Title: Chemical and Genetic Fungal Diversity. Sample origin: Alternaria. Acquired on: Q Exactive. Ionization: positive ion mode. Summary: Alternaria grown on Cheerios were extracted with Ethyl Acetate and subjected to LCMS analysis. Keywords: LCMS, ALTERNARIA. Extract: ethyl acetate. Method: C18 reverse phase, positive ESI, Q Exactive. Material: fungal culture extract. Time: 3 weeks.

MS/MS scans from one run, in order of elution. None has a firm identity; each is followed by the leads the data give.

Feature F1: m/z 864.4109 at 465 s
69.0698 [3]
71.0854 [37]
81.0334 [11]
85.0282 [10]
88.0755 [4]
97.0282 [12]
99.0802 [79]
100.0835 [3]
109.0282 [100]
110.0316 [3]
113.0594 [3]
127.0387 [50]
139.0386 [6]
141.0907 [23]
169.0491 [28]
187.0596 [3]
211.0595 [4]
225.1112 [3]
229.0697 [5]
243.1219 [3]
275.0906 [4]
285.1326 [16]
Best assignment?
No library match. No formula scored well. Small ions: 141.0907 C8H13O2+, 139.0386 C7H7O3+, 127.0387 C6H7O3+, 109.0282 C6H5O2+, 99.0802 C6H11O+, 97.0282 C5H5O2+, 85.0282 C4H5O2+, 81.0334 C5H5O+, 71.0854 C5H11+.

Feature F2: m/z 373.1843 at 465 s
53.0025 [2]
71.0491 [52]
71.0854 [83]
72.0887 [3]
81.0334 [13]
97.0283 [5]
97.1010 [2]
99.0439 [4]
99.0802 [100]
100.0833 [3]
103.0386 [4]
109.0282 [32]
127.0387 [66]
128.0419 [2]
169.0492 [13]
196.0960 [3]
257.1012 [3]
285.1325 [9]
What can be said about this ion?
Tentative composition C18H29O8+.
Peaks:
285.1325 C14H21O6+
169.0492 C8H9O4+
127.0387 C6H7O3+
109.0282 C6H5O2+
99.0802 C6H11O+
97.0283 C5H5O2+
81.0334 C5H5O+
71.0854 C5H11+
71.0491 C4H7O+

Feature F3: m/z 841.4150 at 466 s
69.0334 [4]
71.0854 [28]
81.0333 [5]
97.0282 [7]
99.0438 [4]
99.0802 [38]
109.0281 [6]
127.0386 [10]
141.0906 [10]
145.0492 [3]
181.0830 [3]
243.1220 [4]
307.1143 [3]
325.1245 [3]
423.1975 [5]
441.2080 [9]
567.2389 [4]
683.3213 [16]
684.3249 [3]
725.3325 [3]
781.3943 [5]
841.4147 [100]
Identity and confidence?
Tentative composition C40H66NaO17+.
Peaks:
841.4147 precursor
781.3943 C38H62NaO15+
725.3325 C34H54NaO15+
683.3213 C32H52NaO14+
567.2389 C26H40NaO12+
441.2080 C20H34NaO9+
423.1975 C20H32NaO8+
325.1245 C14H22NaO7+
307.1143 C14H20NaO6+
243.1220 C12H19O5+
181.0830 C8H14NaO3+
145.0492 C6H9O4+
141.0906 C8H13O2+
127.0386 C6H7O3+
109.0281 C6H5O2+
99.0802 C6H11O+
99.0438 C5H7O2+
97.0282 C5H5O2+
81.0333 C5H5O+
71.0854 C5H11+
69.0334 C4H5O+

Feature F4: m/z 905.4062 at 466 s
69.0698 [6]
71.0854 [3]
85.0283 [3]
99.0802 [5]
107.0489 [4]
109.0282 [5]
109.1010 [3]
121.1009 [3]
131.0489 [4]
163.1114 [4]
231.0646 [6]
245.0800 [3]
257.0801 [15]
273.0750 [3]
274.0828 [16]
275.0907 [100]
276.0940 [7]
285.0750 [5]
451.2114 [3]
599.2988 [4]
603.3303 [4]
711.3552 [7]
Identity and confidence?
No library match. No formula scored well. Small ions: 99.0802 C6H11O+, 69.0698 C5H9+.

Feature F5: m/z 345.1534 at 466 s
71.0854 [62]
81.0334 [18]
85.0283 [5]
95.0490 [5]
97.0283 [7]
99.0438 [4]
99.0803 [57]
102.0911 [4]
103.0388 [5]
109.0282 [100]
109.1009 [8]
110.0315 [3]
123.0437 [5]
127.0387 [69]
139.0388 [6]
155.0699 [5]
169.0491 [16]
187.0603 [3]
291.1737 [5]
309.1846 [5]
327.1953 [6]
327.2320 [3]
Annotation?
Tentative composition C16H25O8+.
Peaks:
169.0491 C8H9O4+
155.0699 C8H11O3+
139.0388 C7H7O3+
127.0387 C6H7O3+
123.0437 C7H7O2+
109.1009 C8H13+
109.0282 C6H5O2+
103.0388 C4H7O3+
99.0803 C6H11O+
97.0283 C5H5O2+
95.0490 C6H7O+
85.0283 C4H5O2+
81.0334 C5H5O+
71.0854 C5H11+

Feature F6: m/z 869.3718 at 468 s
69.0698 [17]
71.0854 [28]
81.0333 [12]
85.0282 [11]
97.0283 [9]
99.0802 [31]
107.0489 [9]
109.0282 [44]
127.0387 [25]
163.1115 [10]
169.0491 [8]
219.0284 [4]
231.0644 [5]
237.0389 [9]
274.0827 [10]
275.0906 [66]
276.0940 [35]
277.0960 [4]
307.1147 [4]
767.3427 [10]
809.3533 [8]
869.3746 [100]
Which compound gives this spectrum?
Tentative composition C40H62NaO19+. A better scan would help confirm this.
Peaks:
869.3746 precursor
809.3533 C38H58NaO17+
767.3427 C36H56NaO16+
307.1147 C14H20NaO6+
275.0906 C15H15O5+
274.0827 C15H14O5+•
237.0389 C11H9O6+
231.0644 C13H11O4+
219.0284 C11H7O5+
169.0491 C8H9O4+
163.1115 C11H15O+
127.0387 C6H7O3+
109.0282 C6H5O2+
107.0489 C7H7O+
99.0802 C6H11O+
97.0283 C5H5O2+
85.0282 C4H5O2+
81.0333 C5H5O+
71.0854 C5H11+
69.0698 C5H9+

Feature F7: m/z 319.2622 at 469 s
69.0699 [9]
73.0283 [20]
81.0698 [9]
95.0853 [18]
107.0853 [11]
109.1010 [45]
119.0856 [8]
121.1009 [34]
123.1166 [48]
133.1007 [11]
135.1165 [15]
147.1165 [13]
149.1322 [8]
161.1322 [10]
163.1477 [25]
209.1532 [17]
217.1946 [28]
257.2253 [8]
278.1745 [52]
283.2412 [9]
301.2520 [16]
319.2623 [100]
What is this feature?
Composition C21H35O2+; not identified further.
Peaks:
319.2623 precursor
301.2520 C21H33O+
283.2412 C21H31+
257.2253 C19H29+
217.1946 C16H25+
209.1532 C13H21O2+
163.1477 C12H19+
161.1322 C12H17+
149.1322 C11H17+
147.1165 C11H15+
135.1165 C10H15+
133.1007 C10H13+
123.1166 C9H15+
121.1009 C9H13+
119.0856 C9H11+
109.1010 C8H13+
107.0853 C8H11+
95.0853 C7H11+
81.0698 C6H9+
73.0283 C3H5O2+
69.0699 C5H9+

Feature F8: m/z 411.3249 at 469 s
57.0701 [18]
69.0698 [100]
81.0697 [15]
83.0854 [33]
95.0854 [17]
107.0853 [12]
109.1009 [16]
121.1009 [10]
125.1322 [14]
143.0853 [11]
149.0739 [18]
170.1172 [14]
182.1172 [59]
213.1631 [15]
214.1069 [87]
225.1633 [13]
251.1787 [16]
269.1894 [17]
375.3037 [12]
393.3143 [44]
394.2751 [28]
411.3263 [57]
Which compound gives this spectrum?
Composition C28H43O2+; not identified further. A better scan would help confirm this.
Peaks:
411.3263 precursor
393.3143 C28H41O+
375.3037 C28H39+
269.1894 C19H25O+
251.1787 C19H23+
225.1633 C17H21+
213.1631 C16H21+
143.0853 C11H11+
125.1322 C9H17+
121.1009 C9H13+
109.1009 C8H13+
107.0853 C8H11+
95.0854 C7H11+
83.0854 C6H11+
81.0697 C6H9+
69.0698 C5H9+
57.0701 C4H9+

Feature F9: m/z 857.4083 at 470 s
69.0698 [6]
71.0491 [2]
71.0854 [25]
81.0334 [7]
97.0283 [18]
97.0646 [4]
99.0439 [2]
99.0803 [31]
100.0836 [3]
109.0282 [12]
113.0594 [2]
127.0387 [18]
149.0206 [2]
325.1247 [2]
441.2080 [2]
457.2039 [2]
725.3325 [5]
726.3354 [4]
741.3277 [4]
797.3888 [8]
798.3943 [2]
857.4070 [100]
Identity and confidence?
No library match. No formula scored well. Losses from the precursor: C2H4O2 to 797.3888. Small ions: 127.0387 C6H7O3+, 113.0594 C6H9O2+, 109.0282 C6H5O2+, 99.0803 C6H11O+, 99.0439 C5H7O2+, 97.0646 C6H9O+, 97.0283 C5H5O2+, 81.0334 C5H5O+, 71.0854 C5H11+, 71.0491 C4H7O+, 69.0698 C5H9+.

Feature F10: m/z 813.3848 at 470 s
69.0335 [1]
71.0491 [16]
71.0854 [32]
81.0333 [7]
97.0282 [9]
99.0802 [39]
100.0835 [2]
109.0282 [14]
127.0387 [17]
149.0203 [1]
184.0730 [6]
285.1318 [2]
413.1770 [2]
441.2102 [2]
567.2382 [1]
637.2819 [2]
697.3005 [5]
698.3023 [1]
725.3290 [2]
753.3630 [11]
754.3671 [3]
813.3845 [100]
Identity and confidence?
Ion C38H62NaO17+, likely [M+Na]+ of C38H62O17; structure open.
Peaks:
813.3845 precursor
753.3630 C36H58NaO15+
697.3005 C32H50NaO15+
637.2819 C30H46NaO13+
413.1770 C18H30NaO9+
285.1318 C14H21O6+
184.0730 C9H12O4+•
127.0387 C6H7O3+
109.0282 C6H5O2+
99.0802 C6H11O+
97.0282 C5H5O2+
81.0333 C5H5O+
71.0854 C5H11+
71.0491 C4H7O+

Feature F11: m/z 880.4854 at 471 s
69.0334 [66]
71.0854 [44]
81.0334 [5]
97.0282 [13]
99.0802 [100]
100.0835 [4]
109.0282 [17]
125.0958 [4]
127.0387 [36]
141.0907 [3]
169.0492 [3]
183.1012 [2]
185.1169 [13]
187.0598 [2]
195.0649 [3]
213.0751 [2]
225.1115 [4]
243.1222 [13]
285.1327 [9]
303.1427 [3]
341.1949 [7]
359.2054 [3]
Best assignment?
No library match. No formula scored well. Small ions: 127.0387 C6H7O3+, 109.0282 C6H5O2+, 99.0802 C6H11O+, 97.0282 C5H5O2+, 81.0334 C5H5O+, 71.0854 C5H11+, 69.0334 C4H5O+.

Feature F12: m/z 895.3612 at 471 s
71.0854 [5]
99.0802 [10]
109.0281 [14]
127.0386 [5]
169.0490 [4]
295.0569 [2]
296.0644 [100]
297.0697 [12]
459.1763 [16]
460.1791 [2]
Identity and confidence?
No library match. No formula scored well. Small ions: 109.0281 C6H5O2+, 99.0802 C6H11O+.

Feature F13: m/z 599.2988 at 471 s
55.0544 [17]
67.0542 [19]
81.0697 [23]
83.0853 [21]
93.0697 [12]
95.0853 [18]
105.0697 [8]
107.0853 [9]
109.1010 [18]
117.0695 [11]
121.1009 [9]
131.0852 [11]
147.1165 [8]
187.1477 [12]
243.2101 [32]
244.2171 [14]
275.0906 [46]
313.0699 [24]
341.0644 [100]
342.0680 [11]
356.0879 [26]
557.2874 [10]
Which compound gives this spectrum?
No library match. Tentative formulas, best first: C37H43O7+, score 0.63. Top candidate: [M+H]+ of C37H42O7. Under C37H43O7+: peaks explained: 557.2874 C35H41O6+, 341.0644 C18H13O7+, 313.0699 C17H13O6+, 275.0906 C15H15O5+, 243.2101 C18H27+, 187.1477 C14H19+, 147.1165 C11H15+, 131.0852 C10H11+, 121.1009 C9H13+, 117.0695 C9H9+, 109.1010 C8H13+, 107.0853 C8H11+, 105.0697 C8H9+, 95.0853 C7H11+, 93.0697 C7H9+, 83.0853 C6H11+, 81.0697 C6H9+, 67.0542 C5H7+, 55.0544 C4H7+. Losses from the precursor: C2H2O to 557.2874.

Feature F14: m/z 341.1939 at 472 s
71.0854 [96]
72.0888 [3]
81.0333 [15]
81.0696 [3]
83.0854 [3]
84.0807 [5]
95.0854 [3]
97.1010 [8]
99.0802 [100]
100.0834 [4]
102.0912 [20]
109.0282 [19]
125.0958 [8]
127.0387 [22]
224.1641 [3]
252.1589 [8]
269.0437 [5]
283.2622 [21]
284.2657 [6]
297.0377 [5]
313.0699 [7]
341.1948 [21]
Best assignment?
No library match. No formula scored well. Small ions: 127.0387 C6H7O3+, 125.0958 C8H13O+, 109.0282 C6H5O2+, 102.0912 C5H12NO+, 99.0802 C6H11O+, 97.1010 C7H13+, 81.0333 C5H5O+, 71.0854 C5H11+.

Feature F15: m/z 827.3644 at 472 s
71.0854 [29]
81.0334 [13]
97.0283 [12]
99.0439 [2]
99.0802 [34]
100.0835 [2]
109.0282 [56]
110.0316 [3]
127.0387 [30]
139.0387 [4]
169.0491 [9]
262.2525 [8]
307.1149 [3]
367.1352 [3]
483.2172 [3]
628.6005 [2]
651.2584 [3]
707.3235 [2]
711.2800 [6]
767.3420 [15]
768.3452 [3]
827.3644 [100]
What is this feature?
Ion C38H60NaO18+, likely [M+Na]+ of C38H60O18; structure open.
Peaks:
827.3644 precursor
767.3420 C36H56NaO16+
711.2800 C32H48NaO16+
367.1352 C16H24NaO8+
307.1149 C14H20NaO6+
169.0491 C8H9O4+
139.0387 C7H7O3+
127.0387 C6H7O3+
109.0282 C6H5O2+
99.0802 C6H11O+
97.0283 C5H5O2+
81.0334 C5H5O+
71.0854 C5H11+
